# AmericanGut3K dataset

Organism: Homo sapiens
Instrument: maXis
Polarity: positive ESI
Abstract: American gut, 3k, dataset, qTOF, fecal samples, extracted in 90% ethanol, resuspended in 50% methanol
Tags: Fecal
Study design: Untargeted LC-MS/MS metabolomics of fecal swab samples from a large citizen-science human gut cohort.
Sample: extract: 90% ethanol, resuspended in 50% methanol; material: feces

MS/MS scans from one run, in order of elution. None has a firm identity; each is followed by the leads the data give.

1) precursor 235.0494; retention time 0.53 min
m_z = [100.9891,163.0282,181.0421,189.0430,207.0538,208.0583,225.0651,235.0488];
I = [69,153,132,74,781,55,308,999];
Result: Reads as metal adduct ion. Estimated probability 0.86.

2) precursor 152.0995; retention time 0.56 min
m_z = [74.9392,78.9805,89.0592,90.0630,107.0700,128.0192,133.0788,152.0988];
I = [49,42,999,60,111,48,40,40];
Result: No annotation.

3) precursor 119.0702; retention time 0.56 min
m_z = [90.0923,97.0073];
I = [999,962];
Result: Composition C5H11O3+; not identified further. A better scan would help confirm this.

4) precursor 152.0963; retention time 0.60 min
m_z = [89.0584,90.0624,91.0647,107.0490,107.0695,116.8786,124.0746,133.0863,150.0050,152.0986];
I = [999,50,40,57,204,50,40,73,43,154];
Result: Unassigned.

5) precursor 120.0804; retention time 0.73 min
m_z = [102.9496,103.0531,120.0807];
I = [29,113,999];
ion = ["","C8H7+ (NH3 lost)","C8H10N+ (precursor)"]
Result: Composition C8H10N+; not identified further. A better scan would help confirm this. Estimated probability 0.98.

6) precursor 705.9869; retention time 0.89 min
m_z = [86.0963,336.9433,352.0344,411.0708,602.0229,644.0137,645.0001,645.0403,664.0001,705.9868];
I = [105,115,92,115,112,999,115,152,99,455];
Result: Low-mass fragments fit 86.0963 C5H12N+.

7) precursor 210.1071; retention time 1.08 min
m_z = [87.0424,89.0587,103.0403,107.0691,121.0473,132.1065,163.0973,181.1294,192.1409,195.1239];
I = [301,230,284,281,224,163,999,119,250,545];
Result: Low-mass fragments fit 107.0691 C4H11O3+, 89.0587 C4H9O2+.

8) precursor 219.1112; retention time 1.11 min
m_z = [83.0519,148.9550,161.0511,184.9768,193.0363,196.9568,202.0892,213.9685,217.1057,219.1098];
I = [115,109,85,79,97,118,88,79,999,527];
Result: Best ion formula, uncertain: C12H15N2O2+. A better scan would help confirm this.

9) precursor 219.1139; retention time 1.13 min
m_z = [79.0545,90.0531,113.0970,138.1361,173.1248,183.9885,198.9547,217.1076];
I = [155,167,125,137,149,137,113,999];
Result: Best ion formula, uncertain: C12H15N2O2+. A better scan would help confirm this.

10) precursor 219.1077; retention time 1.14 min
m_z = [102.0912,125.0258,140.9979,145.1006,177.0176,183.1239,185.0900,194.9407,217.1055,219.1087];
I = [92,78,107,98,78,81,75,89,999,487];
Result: Low-mass fragments fit 145.1006 C11H13+.

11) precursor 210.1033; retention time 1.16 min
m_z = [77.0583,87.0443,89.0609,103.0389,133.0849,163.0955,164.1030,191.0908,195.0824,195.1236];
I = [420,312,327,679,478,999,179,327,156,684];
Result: Unassigned.

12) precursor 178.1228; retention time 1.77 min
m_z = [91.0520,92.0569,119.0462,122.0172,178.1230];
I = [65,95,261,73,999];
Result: Composition C11H16NO+; not identified further.

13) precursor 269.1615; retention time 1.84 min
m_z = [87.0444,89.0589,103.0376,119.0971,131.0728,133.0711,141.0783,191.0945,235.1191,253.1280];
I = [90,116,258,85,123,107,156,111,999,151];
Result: Low-mass fragments fit 89.0589 C4H9O2+.

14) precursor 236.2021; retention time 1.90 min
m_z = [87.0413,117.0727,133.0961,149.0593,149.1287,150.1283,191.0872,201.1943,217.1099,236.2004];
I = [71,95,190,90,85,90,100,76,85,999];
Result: Low-mass fragments fit 150.1283 C10H16N+.

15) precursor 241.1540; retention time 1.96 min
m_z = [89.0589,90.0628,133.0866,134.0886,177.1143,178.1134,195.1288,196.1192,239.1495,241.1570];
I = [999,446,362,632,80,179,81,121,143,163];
ion = ["","","","","","","","C10H16N2O2+•","","C12H21N2O3+ (precursor)"]
Result: Best ion formula, uncertain: C12H21N2O3+. A better scan would help confirm this. Estimated probability 0.79.
